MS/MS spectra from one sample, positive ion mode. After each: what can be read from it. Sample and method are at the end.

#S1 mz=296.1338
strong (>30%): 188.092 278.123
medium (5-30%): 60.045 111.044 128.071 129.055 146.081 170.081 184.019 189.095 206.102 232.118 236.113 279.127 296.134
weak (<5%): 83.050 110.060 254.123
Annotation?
Tentative composition C11H22NO8+. (p = 0.73). tR 3.4 min.
Fragment ions: 60.045 C2H6NO+; 110.060 C6H8NO+; 111.044 C6H7O2+; 128.071 C6H10NO2+; 129.055 C6H9O3+; 146.081 C6H12NO3+; 170.081 C8H12NO3+; 188.092 C8H14NO4+; 206.102 C8H16NO5+ (loss of C3H6O3); 232.118 C10H18NO5+ (loss of CH2O2 + H2O); 236.113 C9H18NO6+ (loss of C2H4O2); 278.123 C11H20NO7+ (loss of H2O); 296.134 precursor

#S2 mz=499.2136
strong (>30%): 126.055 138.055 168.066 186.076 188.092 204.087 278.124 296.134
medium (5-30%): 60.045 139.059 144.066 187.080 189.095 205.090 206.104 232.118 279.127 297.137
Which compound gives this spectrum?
Low-mass fragments fit 168.066 C8H10NO3+, 144.066 C6H10NO3+, 138.055 C7H8NO2+, 126.055 C6H8NO2+. tR 3.5 min.

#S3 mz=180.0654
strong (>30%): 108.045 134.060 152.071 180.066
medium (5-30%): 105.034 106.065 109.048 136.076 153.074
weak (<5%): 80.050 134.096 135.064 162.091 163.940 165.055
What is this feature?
Ion C9H10NO3+, likely [M+H]+ of C9H9NO3; structure open. (p = 0.90). tR 3.5 min.
Fragment ions: 105.034 C7H5O+ (loss of C2H5NO2); 106.065 C7H8N+ (loss of C2H2O3); 108.045 C6H6NO+ (loss of C3H4O2); 134.060 C8H8NO+ (loss of CH2O2); 136.076 C8H10NO+ (loss of CO2); 152.071 C8H10NO2+ (loss of CO); 180.066 precursor

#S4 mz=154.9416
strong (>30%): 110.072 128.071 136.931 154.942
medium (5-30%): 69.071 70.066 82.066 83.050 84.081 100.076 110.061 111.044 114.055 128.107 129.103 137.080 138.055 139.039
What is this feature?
Unknown. tR 3.4 min.

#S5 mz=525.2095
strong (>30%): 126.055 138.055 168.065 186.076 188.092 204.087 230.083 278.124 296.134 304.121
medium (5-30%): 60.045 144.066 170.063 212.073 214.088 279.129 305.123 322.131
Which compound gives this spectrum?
Low-mass fragments fit 144.066 C6H10NO3+, 138.055 C7H8NO2+, 126.055 C6H8NO2+. tR 3.5 min.

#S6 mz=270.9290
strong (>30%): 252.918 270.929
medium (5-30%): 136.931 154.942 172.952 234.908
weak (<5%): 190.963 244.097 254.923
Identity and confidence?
Likely inorganic or metal-containing ion. (p = 0.80). tR 3.5 min.

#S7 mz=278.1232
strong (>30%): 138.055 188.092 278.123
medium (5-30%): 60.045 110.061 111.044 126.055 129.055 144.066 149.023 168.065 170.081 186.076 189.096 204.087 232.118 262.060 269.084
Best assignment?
Ion C11H20NO7+, likely [M+H]+ of C11H19NO7; structure open. (p = 0.72). tR 3.5 min.
Fragment ions: 60.045 C2H6NO+; 110.061 C6H8NO+; 111.044 C6H7O2+; 126.055 C6H8NO2+; 129.055 C6H9O3+; 138.055 C7H8NO2+; 144.066 C6H10NO3+; 149.023 C8H5O3+; 168.065 C8H10NO3+; 170.081 C8H12NO3+; 186.076 C8H12NO4+ (loss of C3H8O3); 188.092 C8H14NO4+ (loss of C3H6O3); 204.087 C8H14NO5+ (loss of C3H6O2); 232.118 C10H18NO5+ (loss of CH2O2); 278.123 precursor

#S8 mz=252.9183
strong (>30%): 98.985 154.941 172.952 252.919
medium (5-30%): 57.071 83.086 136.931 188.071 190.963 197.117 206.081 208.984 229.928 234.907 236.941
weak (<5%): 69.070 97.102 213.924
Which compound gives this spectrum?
Unassigned. tR 3.4 min.

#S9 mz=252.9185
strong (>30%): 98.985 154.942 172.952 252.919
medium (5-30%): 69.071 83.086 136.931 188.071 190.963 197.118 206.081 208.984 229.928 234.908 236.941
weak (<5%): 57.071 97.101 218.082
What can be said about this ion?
Unassigned. tR 3.5 min.

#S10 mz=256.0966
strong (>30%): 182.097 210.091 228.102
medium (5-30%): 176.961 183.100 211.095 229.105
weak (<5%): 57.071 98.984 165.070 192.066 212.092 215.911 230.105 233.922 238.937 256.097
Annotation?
Tentative composition C15H14NO3+. (p = 0.77). tR 3.5 min.
Fragment ions: 182.097 C13H12N+ (loss of C2H2O3); 210.091 C14H12NO+ (loss of CH2O2); 228.102 C14H14NO2+ (loss of CO); 256.097 precursor

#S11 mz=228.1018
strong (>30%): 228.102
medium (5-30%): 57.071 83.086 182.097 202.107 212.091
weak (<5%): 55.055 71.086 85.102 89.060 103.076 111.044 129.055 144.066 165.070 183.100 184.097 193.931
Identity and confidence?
Ion C14H14NO2+, likely [M+H]+ of C14H13NO2; structure open. tR 3.5 min.

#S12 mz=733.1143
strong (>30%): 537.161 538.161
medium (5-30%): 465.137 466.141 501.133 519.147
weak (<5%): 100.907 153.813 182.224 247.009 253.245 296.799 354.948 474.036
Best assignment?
Tentative formulas, best first: C37H27NaO13P+ (score 0.11, explains 76%). tR 3.5 min.

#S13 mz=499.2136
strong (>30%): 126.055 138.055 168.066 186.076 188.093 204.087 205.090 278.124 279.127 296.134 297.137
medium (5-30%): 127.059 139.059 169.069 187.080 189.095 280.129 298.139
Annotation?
Low-mass fragments fit 168.066 C8H10NO3+, 138.055 C7H8NO2+, 126.055 C6H8NO2+. tR 3.5 min.

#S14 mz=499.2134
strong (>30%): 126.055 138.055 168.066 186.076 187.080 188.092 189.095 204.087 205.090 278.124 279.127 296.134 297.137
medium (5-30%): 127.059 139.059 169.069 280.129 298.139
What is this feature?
Low-mass fragments fit 168.066 C8H10NO3+, 138.055 C7H8NO2+, 126.055 C6H8NO2+. tR 3.4 min.

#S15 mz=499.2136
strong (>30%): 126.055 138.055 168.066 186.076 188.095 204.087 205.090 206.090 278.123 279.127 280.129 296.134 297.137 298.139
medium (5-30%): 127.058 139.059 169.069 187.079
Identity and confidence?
Low-mass fragments fit 168.066 C8H10NO3+, 138.055 C7H8NO2+, 126.055 C6H8NO2+. tR 3.5 min.

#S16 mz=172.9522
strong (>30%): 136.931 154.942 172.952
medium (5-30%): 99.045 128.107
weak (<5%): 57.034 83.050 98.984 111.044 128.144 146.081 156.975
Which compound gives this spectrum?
Mass differences fit H2O to 154.942. tR 3.4 min.

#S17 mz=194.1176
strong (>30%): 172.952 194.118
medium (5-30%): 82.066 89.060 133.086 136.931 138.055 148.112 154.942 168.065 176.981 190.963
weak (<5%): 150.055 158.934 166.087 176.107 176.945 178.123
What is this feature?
Ion C11H16NO2+, likely [M+H]+ of C11H15NO2; structure open. tR 3.5 min.

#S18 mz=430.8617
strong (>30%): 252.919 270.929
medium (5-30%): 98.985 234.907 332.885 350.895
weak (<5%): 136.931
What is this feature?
Likely inorganic or metal-containing ion. (p = 0.80). tR 3.5 min.

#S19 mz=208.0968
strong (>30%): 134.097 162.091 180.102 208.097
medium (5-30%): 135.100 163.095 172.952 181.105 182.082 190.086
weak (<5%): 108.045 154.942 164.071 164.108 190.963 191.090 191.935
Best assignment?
Ion C11H14NO3+, likely [M+H]+ of C11H13NO3; structure open. (p = 0.77). tR 3.5 min.
Fragment ions: 134.097 C9H12N+ (loss of C2H2O3); 162.091 C10H12NO+ (loss of CH2O2); 164.071 C9H10NO2+ (loss of C2H4O); 164.108 C10H14NO+ (loss of CO2); 180.102 C10H14NO2+ (loss of CO); 182.082 C9H12NO3+ (loss of C2H2); 190.086 C11H12NO2+ (loss of H2O); 208.097 precursor

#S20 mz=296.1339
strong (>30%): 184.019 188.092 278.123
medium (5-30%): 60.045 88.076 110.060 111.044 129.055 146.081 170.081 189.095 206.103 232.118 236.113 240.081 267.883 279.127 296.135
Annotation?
Tentative composition C11H22NO8+. (p = 0.73). tR 3.5 min.
Fragment ions: 60.045 C2H6NO+; 88.076 C4H10NO+; 110.060 C6H8NO+; 111.044 C6H7O2+; 129.055 C6H9O3+; 146.081 C6H12NO3+; 170.081 C8H12NO3+; 188.092 C8H14NO4+; 206.103 C8H16NO5+ (loss of C3H6O3); 232.118 C10H18NO5+ (loss of CH2O2 + H2O); 236.113 C9H18NO6+ (loss of C2H4O2); 278.123 C11H20NO7+ (loss of H2O); 296.135 precursor

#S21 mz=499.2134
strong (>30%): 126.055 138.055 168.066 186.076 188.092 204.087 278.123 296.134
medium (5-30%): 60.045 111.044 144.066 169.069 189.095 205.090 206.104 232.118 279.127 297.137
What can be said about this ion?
Low-mass fragments fit 168.066 C8H10NO3+, 144.066 C6H10NO3+, 138.055 C7H8NO2+, 126.055 C6H8NO2+, 111.044 C6H7O2+. tR 3.4 min.

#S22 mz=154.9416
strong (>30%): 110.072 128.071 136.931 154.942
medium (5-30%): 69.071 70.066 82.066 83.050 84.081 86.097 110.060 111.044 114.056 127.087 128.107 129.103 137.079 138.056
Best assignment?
No annotation. tR 3.5 min.

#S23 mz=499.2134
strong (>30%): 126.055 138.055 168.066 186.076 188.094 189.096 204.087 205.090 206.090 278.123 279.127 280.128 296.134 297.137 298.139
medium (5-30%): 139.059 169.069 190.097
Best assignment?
Low-mass fragments fit 168.066 C8H10NO3+, 138.055 C7H8NO2+, 126.055 C6H8NO2+. tR 3.4 min.

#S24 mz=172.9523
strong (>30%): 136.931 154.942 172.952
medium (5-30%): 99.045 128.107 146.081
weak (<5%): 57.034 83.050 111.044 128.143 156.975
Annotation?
Mass differences fit H2O to 154.942. tR 3.5 min.

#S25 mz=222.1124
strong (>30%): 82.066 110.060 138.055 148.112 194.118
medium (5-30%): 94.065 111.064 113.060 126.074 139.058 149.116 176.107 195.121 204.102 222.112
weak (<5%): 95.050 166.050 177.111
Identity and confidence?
Ion C12H16NO3+, likely [M+H]+ of C12H15NO3; structure open. (p = 0.82). tR 3.5 min.
Fragment ions: 82.066 C5H8N+; 94.065 C6H8N+; 95.050 C6H7O+; 110.060 C6H8NO+; 113.060 C6H9O2+; 138.055 C7H8NO2+ (loss of C5H8O); 148.112 C10H14N+ (loss of C2H2O3); 166.050 C8H8NO3+ (loss of C4H8); 176.107 C11H14NO+ (loss of CH2O2); 194.118 C11H16NO2+ (loss of CO); 204.102 C12H14NO2+ (loss of H2O); 222.112 precursor

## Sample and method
Species: Clostridium difficile
Mass spectrometer: UHPLC dionex 3000- qExactive Focus
This injection: time: 6 h exponential growth; strain: 630Δerm; medium: sporulation medium; material: peptidoglycan muropeptides from vegetative cells; genotype: csfV ΔpgdA double mutant
Title: 2020 LCMS CdifficilePGs deacetylation
Repository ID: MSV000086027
